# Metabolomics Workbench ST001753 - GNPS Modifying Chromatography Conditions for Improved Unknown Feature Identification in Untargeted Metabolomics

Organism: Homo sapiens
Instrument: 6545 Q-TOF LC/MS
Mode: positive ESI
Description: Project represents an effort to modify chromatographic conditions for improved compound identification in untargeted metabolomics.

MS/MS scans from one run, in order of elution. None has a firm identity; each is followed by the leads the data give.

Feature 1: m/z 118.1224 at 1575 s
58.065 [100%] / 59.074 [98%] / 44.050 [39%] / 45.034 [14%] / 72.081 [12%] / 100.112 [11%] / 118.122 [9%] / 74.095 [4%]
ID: Likely N,N-Diethylethanolamine, CCN(CC)CCO (C6H15NO, [M+H]+). Class: Organonitrogen compounds.
Peak formulas, by exact mass: 44.050 = C2H6N+ | 45.034 = C2H5O+ | 58.065 = C3H8N+ | 72.081 = C4H10N+ | 100.112 = C6H14N+ | 118.122 = C6H16NO+ precursor
Candidates for C6H15NO [M+H]+, with the chance of each: N,N-Diethylethanolamine, CCN(CC)CCO (0.80) | none of these (0.20)

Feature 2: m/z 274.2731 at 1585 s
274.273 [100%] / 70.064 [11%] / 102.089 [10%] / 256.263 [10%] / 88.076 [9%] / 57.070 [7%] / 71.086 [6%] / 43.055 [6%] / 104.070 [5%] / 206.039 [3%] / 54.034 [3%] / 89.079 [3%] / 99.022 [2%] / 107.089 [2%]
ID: Tentatively Lauryldiethanolamine, CCCCCCCCCCCCN(CCO)CCO or a related isomer (C16H35NO2, [M+H]+).
Peak formulas, by exact mass: 54.034 = C3H4N+ | 57.070 = C4H9+ | 70.064 = C4H8N+ | 71.086 = C5H11+ | 88.076 = C4H10NO+ | 104.070 = C4H10NO2+ | 256.263 = C16H34NO+ | 274.273 = C16H36NO2+ precursor
Candidates, with the chance of each: Lauryldiethanolamine, CCCCCCCCCCCCN(CCO)CCO as [M+H]+ (0.39) | Palmitic acid, CCCCCCCCCCCCCCCC(=O)O as [M+NH4]+ (0.05) | none of these (0.56)

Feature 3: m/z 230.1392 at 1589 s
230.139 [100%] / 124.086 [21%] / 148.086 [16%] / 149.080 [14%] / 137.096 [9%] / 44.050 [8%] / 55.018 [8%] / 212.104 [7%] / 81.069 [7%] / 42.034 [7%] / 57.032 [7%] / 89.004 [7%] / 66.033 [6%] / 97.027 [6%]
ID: Best ion formula, uncertain: C11H20NO4+. May be an in-source fragment.
Peak formulas, by exact mass: 42.034 = C2H4N+ | 44.050 = C2H6N+ | 55.018 = C3H3O+ | 57.032 = C3H5O+ | 66.033 = C4H4N+ | 81.069 = C6H9+ | 97.027 = C5H5O2+ | 137.096 = C9H13O+ | 149.080 = C6H13O4+ | 212.104 = C11H16O4+• | 230.139 = C11H20NO4+ precursor

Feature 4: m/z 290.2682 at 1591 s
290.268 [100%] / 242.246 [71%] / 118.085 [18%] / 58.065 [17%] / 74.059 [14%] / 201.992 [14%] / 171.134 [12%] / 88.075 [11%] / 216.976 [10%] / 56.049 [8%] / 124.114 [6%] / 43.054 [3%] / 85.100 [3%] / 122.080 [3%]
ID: Tentatively N,N-bis(2-hydroxyethyl)dodecan-1-amine oxide, CCCCCCCCCCCC[N+]([O-])(CCO)CCO or a related isomer (C16H35NO3, [M+H]+). Class: Organonitrogen compounds.
Peak formulas, by exact mass: 43.054 = C3H7+ | 56.049 = C3H6N+ | 58.065 = C3H8N+ | 74.059 = C3H8NO+ | 85.100 = C6H13+ | 88.075 = C4H10NO+ | 242.246 = C15H32NO+ | 290.268 = C16H36NO3+ precursor
Candidates for C16H35NO3 [M+H]+, with the chance of each: N,N-bis(2-hydroxyethyl)dodecan-1-amine oxide, CCCCCCCCCCCC[N+]([O-])(CCO)CCO (0.29) | none of these (0.71)

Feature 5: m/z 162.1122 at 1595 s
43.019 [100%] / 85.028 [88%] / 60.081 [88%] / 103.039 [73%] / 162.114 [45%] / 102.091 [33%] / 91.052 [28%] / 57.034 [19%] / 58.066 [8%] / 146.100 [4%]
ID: The ion is C7H16NO3+. Class: Organonitrogen compounds.
Peak formulas, by exact mass: 57.034 = C3H5O+ | 58.066 = C3H8N+ | 60.081 = C3H10N+ | 85.028 = C4H5O2+ | 102.091 = C5H12NO+ | 103.039 = C4H7O3+ | 162.114 = C7H16NO3+ precursor

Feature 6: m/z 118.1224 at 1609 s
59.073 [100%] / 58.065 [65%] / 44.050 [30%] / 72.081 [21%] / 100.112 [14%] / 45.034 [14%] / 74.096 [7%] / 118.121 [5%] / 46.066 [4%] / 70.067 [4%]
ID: Likely N,N-Diethylethanolamine, CCN(CC)CCO (C6H15NO, [M+H]+). Class: Organonitrogen compounds.
Peak formulas, by exact mass: 44.050 = C2H6N+ | 45.034 = C2H5O+ | 46.066 = C2H8N+ | 58.065 = C3H8N+ | 72.081 = C4H10N+ | 74.096 = C4H12N+ | 100.112 = C6H14N+ | 118.121 = C6H16NO+ precursor
Candidates for C6H15NO [M+H]+, with the chance of each: N,N-Diethylethanolamine, CCN(CC)CCO (0.80) | none of these (0.20)

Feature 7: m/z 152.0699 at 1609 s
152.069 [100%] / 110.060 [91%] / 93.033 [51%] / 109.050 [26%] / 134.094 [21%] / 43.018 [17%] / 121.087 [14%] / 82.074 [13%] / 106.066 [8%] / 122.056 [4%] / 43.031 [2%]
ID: Precursor loses C2H2O to 110.060. Tentative formulas, best first: C8H10NO2+, score 0.82. Top candidate: [M+H]+ of C8H9NO2. Under C8H10NO2+: assigned ions: 110.060 C6H8NO+, 93.033 C6H5O+, 43.018 C2H3O+. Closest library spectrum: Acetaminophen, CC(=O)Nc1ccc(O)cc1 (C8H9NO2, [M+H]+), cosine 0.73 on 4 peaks; too weak to name it.

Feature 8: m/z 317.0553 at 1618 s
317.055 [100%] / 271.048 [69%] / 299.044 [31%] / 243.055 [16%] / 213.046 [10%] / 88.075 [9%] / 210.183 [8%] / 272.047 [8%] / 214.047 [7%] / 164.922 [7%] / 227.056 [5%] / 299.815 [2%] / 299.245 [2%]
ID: Precursor loses H2O to 299.044, C2H2O3 to 243.055. Tentative formulas, best first: C15H10FN2O5+, score 0.68; C10H13N4O6S+, score 0.13. Top candidate: [M+H]+ of C15H9FN2O5. Under C15H10FN2O5+: fragments: 299.044 C15H8FN2O4+, 243.055 C13H8FN2O2+, 213.046 C12H6FN2O+.

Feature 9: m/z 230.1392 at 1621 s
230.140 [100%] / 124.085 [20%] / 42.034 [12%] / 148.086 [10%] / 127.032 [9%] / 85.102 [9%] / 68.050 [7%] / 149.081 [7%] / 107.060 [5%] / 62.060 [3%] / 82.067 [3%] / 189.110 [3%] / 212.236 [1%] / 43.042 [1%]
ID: The ion is C12H16N5+. A better scan would help confirm this.

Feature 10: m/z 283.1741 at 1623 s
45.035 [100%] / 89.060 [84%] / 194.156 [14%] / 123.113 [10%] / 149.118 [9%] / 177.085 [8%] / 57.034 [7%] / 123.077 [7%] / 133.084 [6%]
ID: Best ion formula, uncertain: C12H27O7+. Another ion of the same compound would help confirm this.

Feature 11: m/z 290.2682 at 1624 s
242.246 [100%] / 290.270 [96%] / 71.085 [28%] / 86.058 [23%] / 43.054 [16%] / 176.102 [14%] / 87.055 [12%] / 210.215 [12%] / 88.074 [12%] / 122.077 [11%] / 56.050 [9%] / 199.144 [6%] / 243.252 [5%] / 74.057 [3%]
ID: Best ion formula, uncertain: C16H36NO3+.
Peak formulas, by exact mass: 43.054 = C3H7+ | 56.050 = C3H6N+ | 71.085 = C5H11+ | 242.246 = C15H32NO+ | 290.270 = C16H36NO3+ precursor

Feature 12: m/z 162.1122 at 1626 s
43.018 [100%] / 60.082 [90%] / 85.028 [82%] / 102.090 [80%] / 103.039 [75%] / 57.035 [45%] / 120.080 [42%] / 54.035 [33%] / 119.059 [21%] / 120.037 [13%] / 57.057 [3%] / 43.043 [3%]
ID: Best ion formula, uncertain: C7H16NO3+. The call may need more than this one scan.

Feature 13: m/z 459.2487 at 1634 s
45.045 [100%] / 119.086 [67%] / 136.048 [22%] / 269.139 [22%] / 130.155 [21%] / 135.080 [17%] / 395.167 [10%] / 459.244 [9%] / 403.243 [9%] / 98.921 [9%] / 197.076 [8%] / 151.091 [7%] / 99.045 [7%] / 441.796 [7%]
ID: Low-mass fragments fit 119.086 C9H11+. Tentative formulas, best first: C25H35N2O6+, score 0.23.

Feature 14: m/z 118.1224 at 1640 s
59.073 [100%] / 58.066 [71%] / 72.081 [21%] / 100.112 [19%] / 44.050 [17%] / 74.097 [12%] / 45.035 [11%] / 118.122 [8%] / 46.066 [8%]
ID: Likely N,N-Diethylethanolamine, CCN(CC)CCO (C6H15NO, [M+H]+).
Peak formulas, by exact mass: 44.050 = C2H6N+ | 46.066 = C2H8N+ | 58.066 = C3H8N+ | 72.081 = C4H10N+ | 74.097 = C4H12N+ | 100.112 = C6H14N+ | 118.122 = C6H16NO+ precursor
Candidates for C6H15NO [M+H]+, with the chance of each: N,N-Diethylethanolamine, CCN(CC)CCO (0.80) | none of these (0.20)

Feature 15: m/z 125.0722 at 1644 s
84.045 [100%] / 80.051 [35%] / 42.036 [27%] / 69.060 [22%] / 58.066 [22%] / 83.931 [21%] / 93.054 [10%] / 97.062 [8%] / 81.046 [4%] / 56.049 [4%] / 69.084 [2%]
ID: Precursor loses CH3NO to 80.051. Low-mass fragments fit 84.045 C4H6NO+, 58.066 C3H8N+. Possible markers: 84.045 (glutamate or glutamine fragment).

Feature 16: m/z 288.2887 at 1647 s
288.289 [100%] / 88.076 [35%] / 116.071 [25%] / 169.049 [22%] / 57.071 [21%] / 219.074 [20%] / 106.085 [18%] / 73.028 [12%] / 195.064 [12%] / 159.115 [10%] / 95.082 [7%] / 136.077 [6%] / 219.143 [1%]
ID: The ion is C17H38NO2+.

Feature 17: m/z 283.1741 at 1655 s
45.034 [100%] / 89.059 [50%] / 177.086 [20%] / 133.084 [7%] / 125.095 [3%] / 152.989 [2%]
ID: [M+H]+ of C12H26O7; best candidate, uncertain: Hexaethylene glycol, OCCOCCOCCOCCOCCOCCO. Class: Organooxygen compounds.
Peak formulas, by exact mass: 45.034 = C2H5O+ | 89.059 = C4H9O2+
Candidates for C12H26O7 [M+H]+, with the chance of each: Hexaethylene glycol, OCCOCCOCCOCCOCCOCCO (0.69) | none of these (0.31)

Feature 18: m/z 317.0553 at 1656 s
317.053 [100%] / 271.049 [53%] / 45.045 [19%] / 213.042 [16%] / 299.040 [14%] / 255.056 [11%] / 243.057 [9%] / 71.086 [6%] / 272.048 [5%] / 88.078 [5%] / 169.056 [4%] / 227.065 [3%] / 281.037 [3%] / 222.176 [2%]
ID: Precursor loses CH2O2 to 271.049. Low-mass fragments fit 71.086 C5H11+. Tentative formulas, best first: C10H13N4O6S+, score 0.21.

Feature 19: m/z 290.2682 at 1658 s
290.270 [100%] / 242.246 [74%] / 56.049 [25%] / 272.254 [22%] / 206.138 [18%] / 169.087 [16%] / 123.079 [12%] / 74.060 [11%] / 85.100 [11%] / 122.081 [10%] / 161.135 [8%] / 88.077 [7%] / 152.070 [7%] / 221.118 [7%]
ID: The ion is C16H36NO3+. A better scan would help confirm this.
Peak formulas, by exact mass: 56.049 = C3H6N+ | 74.060 = C3H8NO+ | 122.081 = C4H12NO3+ | 242.246 = C15H32NO+ | 290.270 = C16H36NO3+ precursor

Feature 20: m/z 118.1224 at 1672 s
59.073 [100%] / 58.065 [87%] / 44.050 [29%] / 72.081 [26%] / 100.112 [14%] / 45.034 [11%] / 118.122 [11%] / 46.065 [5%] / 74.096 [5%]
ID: Likely N,N-Diethylethanolamine, CCN(CC)CCO (C6H15NO, [M+H]+). Class: Organonitrogen compounds.
Peak formulas, by exact mass: 44.050 = C2H6N+ | 45.034 = C2H5O+ | 46.065 = C2H8N+ | 58.065 = C3H8N+ | 72.081 = C4H10N+ | 74.096 = C4H12N+ | 100.112 = C6H14N+ | 118.122 = C6H16NO+ precursor
Candidates for C6H15NO [M+H]+, with the chance of each: N,N-Diethylethanolamine, CCN(CC)CCO (0.80) | none of these (0.20)

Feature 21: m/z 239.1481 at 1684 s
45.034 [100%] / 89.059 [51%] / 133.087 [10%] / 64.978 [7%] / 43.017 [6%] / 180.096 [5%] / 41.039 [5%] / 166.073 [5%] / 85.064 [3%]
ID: Likely pentaethylene glycol, OCCOCCOCCOCCOCCO or a close isomer (C10H22O6, [M+H]+). Class: Organooxygen compounds.
Peak formulas, by exact mass: 41.039 = C3H5+ | 43.017 = C2H3O+ | 45.034 = C2H5O+ | 89.059 = C4H9O2+
Candidates for C10H22O6 [M+H]+, with the chance of each: pentaethylene glycol, OCCOCCOCCOCCOCCO (0.38) | none of these (0.62)

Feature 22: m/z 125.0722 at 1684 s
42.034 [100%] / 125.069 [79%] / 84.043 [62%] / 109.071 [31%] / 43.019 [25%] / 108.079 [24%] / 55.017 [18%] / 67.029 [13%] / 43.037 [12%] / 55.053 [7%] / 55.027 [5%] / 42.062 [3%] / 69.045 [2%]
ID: Low-mass fragments fit 67.029 C3H3N2+, 43.019 C2H3O+, 42.034 C2H4N+.

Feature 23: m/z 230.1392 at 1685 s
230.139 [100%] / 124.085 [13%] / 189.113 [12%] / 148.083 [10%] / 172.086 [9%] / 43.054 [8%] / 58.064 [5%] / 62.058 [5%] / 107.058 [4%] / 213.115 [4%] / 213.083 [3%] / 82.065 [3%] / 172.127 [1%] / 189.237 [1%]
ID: The ion is C12H16N5+. Class: Diazines.
Peak formulas, by exact mass: 43.054 = C3H7+ | 58.064 = C3H8N+ | 82.065 = C5H8N+ | 172.086 = C10H10N3+ | 189.113 = C10H13N4+ | 230.139 = C12H16N5+ precursor

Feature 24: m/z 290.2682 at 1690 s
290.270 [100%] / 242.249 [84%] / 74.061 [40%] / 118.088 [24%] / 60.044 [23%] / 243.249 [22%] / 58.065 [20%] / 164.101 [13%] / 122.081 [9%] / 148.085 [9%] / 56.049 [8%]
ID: Best ion formula, uncertain: C16H36NO3+.
Peak formulas, by exact mass: 56.049 = C3H6N+ | 58.065 = C3H8N+ | 60.044 = C2H6NO+ | 74.061 = C3H8NO+ | 122.081 = C4H12NO3+ | 242.249 = C15H32NO+ | 290.270 = C16H36NO3+ precursor

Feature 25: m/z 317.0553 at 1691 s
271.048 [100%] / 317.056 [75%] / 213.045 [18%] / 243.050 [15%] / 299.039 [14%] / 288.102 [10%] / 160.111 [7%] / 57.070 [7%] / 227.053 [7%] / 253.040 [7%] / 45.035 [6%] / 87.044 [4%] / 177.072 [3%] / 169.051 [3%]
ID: Low-mass fragments fit 57.070 C4H9+. Tentative formulas, best first: C10H13N4O6S+, score 0.17.

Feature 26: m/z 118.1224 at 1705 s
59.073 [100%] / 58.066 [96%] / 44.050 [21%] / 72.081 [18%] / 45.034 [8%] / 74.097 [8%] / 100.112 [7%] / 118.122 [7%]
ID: Likely N,N-Diethylethanolamine, CCN(CC)CCO (C6H15NO, [M+H]+). Class: Organonitrogen compounds.
Peak formulas, by exact mass: 45.034 = C2H5O+ | 58.066 = C3H8N+ | 72.081 = C4H10N+ | 100.112 = C6H14N+ | 118.122 = C6H16NO+ precursor
Candidates for C6H15NO [M+H]+, with the chance of each: N,N-Diethylethanolamine, CCN(CC)CCO (0.80) | none of these (0.20)

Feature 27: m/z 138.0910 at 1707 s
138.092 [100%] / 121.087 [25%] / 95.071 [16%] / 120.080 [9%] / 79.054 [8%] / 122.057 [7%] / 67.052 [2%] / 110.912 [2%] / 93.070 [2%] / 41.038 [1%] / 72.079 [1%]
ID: The ion is C8H12NO+. A better scan would help confirm this.

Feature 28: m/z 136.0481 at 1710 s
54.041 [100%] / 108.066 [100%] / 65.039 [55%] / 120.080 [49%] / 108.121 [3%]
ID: The ion is C4H7N3NaO+. Another ion of the same compound would help confirm this. Much of the strong signal is not assigned to this ion.

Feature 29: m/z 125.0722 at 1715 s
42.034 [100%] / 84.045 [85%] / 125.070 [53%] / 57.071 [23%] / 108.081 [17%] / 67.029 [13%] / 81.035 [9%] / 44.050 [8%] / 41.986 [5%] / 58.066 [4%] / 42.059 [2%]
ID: Low-mass fragments fit 67.029 C3H3N2+, 44.050 C2H6N+, 42.034 C2H4N+.
